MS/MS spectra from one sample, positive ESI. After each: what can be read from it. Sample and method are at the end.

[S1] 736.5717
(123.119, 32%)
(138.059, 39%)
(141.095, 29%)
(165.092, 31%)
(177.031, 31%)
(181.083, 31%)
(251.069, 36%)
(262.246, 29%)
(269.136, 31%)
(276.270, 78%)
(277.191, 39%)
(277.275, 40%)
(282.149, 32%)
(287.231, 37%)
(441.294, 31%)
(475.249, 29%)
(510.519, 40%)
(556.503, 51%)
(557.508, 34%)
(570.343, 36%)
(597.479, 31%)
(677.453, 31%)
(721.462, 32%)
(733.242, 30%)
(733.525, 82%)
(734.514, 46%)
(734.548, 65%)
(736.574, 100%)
Tentative composition C43H78NO8+. Another ion of the same compound would help confirm this. Observed at 12.3 min.

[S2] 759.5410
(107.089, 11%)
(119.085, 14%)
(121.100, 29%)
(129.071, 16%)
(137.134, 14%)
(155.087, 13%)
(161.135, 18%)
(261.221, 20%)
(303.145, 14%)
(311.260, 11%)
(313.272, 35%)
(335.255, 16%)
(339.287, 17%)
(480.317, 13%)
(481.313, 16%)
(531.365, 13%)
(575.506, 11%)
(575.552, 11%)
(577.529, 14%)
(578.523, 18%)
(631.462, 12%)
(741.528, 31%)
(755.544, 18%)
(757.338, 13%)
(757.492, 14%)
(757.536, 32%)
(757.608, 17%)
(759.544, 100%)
Neutral losses: H2O to 741.528. Fragments with one fitting formula: 121.100 C9H13+. No confident formula. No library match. Observed at 12.4 min.

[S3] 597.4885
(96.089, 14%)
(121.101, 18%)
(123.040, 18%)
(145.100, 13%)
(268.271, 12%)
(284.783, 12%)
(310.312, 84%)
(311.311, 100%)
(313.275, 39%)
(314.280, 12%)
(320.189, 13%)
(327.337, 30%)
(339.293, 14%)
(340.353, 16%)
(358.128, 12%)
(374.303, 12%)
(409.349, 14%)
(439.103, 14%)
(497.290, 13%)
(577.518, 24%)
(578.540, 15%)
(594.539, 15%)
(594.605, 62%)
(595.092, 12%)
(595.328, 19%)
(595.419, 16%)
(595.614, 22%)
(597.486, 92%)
Fragments with one fitting formula: 121.101 C9H13+. No confident formula. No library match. Observed at 12.4 min.

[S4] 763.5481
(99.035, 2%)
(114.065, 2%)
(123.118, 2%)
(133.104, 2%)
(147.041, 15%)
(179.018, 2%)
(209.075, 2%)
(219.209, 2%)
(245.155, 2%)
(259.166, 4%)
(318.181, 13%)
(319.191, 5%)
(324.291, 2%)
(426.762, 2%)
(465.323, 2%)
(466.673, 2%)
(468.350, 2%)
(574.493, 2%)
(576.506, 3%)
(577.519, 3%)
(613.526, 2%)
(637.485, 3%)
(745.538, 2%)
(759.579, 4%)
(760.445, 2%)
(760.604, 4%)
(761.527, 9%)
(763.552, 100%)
Neutral losses: H2O to 745.538. Fragments with one fitting formula: 114.065 C4H8N3O+. No confident formula. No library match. Observed at 12.6 min.

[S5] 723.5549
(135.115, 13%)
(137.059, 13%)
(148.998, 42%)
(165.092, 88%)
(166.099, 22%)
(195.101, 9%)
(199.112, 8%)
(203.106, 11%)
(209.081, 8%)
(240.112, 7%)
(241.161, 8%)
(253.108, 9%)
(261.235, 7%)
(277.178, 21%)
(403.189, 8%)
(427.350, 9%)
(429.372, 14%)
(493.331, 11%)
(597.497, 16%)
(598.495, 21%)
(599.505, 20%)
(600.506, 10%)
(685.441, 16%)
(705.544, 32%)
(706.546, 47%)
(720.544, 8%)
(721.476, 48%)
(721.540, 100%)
Neutral losses: H2O to 705.544. Fragments with one fitting formula: 165.092 C10H13O2+. No confident formula. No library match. Observed at 12.6 min.

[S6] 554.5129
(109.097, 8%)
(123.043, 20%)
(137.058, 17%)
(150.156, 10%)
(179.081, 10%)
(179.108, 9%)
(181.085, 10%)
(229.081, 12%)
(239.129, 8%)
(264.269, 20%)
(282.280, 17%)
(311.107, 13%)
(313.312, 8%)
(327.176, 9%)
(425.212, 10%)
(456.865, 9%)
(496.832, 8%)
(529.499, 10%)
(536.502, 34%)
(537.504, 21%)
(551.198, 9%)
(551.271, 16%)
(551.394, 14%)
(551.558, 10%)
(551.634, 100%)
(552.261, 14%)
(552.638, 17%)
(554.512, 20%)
Neutral losses: H2O to 536.502. No confident formula. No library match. Observed at 12.8 min.

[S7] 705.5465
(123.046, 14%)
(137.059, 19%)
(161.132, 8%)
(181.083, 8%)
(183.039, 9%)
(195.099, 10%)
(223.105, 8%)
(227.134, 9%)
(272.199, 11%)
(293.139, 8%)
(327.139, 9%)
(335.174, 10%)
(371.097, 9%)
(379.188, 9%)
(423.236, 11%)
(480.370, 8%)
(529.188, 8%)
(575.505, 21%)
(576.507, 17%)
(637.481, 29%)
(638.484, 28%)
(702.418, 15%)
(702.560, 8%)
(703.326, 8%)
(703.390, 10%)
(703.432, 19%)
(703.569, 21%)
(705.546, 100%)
Neutral losses: C5H8 to 637.481. Fragments with one fitting formula: 161.132 C12H17+. No confident formula. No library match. Observed at 13.4 min.

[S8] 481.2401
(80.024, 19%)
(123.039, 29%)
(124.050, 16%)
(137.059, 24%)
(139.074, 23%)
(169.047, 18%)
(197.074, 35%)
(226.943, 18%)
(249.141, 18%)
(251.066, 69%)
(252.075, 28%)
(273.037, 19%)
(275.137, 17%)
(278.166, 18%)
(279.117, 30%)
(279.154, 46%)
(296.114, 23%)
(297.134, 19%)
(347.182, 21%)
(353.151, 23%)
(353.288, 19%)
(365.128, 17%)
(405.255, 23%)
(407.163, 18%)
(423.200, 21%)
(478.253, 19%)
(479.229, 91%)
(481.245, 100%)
Fragments with one fitting formula: 124.050 C5H6N3O+, 80.024 C3H2N3+. No confident formula. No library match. Observed at 14.4 min.

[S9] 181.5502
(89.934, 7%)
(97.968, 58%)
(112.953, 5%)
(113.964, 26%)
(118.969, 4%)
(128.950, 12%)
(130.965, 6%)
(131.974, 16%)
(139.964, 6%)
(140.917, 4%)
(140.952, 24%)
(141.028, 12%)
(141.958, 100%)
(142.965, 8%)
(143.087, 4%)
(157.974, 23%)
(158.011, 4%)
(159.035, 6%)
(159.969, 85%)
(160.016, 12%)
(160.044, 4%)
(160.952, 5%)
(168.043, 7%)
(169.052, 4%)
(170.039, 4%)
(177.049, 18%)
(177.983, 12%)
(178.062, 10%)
Likely inorganic or metal-containing ion. Observed at 14.8 min.

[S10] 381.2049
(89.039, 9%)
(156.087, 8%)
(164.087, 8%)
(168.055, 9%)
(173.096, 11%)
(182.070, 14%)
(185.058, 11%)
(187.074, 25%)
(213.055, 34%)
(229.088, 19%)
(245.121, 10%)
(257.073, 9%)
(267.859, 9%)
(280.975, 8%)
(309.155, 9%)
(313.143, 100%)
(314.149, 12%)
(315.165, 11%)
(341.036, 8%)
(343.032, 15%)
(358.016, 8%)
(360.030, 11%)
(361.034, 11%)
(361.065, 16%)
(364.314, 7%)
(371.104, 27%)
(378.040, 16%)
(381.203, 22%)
Tentative composition C22H30NaO4+. This scan alone may not settle the call. Observed at 15.0 min.

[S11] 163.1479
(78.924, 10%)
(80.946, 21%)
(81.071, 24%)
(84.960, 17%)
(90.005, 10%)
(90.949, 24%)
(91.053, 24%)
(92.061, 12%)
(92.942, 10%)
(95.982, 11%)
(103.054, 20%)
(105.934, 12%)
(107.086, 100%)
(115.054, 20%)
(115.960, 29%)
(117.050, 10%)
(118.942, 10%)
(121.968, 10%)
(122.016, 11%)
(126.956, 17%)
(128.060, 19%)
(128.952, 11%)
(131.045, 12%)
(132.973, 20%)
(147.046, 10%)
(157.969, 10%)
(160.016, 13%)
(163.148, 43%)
Composition C12H19+; not identified further. This scan alone may not settle the call. Some main peaks are unassigned, so the spectrum may be mixed. Observed at 15.0 min.

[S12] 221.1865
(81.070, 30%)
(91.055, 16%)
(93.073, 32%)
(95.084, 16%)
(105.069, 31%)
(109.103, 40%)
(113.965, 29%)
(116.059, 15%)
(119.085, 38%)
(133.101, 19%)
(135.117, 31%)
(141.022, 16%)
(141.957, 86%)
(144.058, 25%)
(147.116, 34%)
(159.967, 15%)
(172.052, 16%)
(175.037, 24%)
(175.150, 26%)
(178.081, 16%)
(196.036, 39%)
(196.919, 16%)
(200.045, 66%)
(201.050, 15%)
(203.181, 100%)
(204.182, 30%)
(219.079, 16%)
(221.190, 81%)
Fragments with one fitting formula: 147.116 C11H15+. No confident formula. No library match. Observed at 15.0 min.

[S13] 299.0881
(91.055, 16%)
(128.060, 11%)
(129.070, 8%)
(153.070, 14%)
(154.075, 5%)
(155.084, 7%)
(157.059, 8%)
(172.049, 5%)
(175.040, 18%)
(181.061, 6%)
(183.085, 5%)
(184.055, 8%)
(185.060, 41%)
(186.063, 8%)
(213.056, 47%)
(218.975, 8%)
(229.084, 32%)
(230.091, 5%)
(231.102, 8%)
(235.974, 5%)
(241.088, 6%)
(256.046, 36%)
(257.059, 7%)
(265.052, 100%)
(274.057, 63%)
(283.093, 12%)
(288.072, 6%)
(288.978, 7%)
Tentative composition C15H16NaO5+. Possibly formed in the source. Some main peaks are unassigned, so the spectrum may be mixed. Observed at 15.0 min.

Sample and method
Sample origin: Citrus sinensis
Mass spectrometer: maXis 4G
Preparation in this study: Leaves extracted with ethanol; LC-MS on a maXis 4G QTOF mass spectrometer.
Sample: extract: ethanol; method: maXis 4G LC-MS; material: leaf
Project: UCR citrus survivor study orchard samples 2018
